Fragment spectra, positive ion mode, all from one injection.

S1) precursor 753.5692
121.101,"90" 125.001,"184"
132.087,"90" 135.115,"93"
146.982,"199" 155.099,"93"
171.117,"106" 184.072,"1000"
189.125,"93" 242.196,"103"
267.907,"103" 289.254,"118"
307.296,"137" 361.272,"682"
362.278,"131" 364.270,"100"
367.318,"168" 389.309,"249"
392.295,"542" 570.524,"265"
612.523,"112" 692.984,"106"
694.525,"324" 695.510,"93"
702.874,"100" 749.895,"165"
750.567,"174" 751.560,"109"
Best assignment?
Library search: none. No formula scored well. By mass alone: 171.117 C13H15+, 121.101 C9H13+. It comes off at 8.7 min.

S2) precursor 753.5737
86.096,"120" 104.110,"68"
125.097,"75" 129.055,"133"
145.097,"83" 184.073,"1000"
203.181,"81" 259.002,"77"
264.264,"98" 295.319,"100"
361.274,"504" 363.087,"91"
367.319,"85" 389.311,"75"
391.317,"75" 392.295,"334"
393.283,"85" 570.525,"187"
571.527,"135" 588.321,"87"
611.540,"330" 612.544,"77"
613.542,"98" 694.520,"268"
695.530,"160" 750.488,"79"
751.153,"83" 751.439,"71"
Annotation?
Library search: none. No formula scored well. By mass alone: 145.097 C6H13N2O2+, 129.055 C6H9O3+, 125.097 C8H13O+, 86.096 C5H12N+. It comes off at 9.2 min.

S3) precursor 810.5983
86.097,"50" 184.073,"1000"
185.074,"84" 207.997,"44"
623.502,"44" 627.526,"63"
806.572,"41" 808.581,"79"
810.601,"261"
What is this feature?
C46H85NO8P+; most likely C46H84NO8P as [M+H]+. No structure assigned. Class: Glycerophospholipids. A better scan would help confirm this. (p = 0.90). It comes off at 9.6 min.
Annotated peaks: 86.097 = C5H12N+ | 184.073 = C5H15NO4P+ | 623.502 = C34H72O7P+ | 810.601 = C46H85NO8P+ precursor

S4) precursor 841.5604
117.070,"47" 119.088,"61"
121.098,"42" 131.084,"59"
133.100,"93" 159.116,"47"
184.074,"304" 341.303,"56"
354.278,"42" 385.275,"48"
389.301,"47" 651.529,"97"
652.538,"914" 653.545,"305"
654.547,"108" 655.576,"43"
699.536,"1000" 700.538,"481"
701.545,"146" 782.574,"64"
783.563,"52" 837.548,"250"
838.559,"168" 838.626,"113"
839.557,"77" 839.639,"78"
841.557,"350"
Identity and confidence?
Tentative composition C49H79NO8P+. What was isolated is the M+1 isotope of that ion. (p = 0.61). It comes off at 10.8 min.

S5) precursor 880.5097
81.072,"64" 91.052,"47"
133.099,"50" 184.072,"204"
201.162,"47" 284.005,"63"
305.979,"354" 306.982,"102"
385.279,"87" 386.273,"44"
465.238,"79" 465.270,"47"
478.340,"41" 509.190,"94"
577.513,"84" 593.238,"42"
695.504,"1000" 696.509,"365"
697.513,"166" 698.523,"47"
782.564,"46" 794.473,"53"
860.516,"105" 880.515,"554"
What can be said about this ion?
Tentatively the lipid PS 42:9 (C48H76NO10P, [M+Na]+). (p = 0.58). It comes off at 11.0 min.
Annotated peaks: 305.979 = C10H6NNaO7P+ | 465.238 = C23H39NaO6P+ | 509.190 = C23H35NaO9P+ | 880.515 = C48H76NNaO10P+ precursor

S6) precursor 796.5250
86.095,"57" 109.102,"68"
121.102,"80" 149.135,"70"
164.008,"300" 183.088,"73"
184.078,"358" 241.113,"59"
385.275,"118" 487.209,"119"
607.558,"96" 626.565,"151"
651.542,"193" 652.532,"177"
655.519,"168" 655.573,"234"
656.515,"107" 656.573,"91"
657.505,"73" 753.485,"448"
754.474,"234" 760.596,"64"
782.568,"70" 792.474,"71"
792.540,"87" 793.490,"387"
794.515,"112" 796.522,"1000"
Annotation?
Tentative composition C45H76NNaO7P+. Another ion of the same compound would help confirm this. It comes off at 11.5 min.

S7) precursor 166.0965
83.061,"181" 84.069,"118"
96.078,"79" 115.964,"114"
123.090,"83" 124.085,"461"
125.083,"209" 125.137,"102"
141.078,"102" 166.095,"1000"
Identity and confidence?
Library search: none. No formula scored well. Precursor loses C2H2O to 124.085. By mass alone: 83.061 C4H7N2+. It comes off at 11.5 min.

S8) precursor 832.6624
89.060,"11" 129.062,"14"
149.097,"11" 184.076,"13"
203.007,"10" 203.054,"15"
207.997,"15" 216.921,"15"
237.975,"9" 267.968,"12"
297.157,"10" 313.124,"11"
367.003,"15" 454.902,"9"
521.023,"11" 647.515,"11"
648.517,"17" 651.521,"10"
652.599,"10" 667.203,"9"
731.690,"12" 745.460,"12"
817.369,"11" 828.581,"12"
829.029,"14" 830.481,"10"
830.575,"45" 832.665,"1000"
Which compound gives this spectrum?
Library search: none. No formula scored well. Precursor loses C6H12O6 to 652.599. By mass alone: 149.097 C10H13O+, 89.060 C4H9O2+. It comes off at 13.8 min.

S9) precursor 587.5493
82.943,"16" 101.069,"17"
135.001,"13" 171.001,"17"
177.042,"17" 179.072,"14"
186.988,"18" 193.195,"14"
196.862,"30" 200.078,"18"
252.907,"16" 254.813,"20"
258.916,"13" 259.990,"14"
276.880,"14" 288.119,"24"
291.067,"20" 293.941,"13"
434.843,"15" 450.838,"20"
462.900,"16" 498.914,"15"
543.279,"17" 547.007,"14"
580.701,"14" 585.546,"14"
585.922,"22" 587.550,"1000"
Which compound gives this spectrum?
Tentative composition C36H72N2NaO2+. Another ion of the same compound would help confirm this. It comes off at 14.4 min.

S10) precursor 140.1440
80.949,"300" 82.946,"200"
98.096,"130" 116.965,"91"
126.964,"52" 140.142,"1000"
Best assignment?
Tentative composition C9H18N+. A better scan would help confirm this. It comes off at 14.6 min.

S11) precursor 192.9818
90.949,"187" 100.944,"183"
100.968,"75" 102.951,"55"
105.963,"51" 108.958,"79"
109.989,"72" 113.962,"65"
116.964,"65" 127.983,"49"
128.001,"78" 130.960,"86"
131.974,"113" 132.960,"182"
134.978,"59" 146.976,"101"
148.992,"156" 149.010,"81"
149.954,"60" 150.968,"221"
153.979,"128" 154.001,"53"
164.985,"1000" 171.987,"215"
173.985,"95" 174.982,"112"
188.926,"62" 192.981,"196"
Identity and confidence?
Reads as inorganic or metal-containing ion. (p = 0.65). It comes off at 15.0 min.

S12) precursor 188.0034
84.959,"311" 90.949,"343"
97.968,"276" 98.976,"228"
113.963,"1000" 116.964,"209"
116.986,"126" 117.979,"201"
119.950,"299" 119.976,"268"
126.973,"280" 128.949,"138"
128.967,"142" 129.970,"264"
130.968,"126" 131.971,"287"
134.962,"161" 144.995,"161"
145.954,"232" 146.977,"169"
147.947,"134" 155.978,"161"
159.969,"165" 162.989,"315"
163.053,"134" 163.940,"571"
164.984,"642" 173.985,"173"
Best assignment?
Reads as inorganic or metal-containing ion. (p = 0.65). It comes off at 15.0 min.

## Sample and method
Sample origin: Mus musculus
Acquired on: maXis
Data set: CalTech murine model autism study
Keywords: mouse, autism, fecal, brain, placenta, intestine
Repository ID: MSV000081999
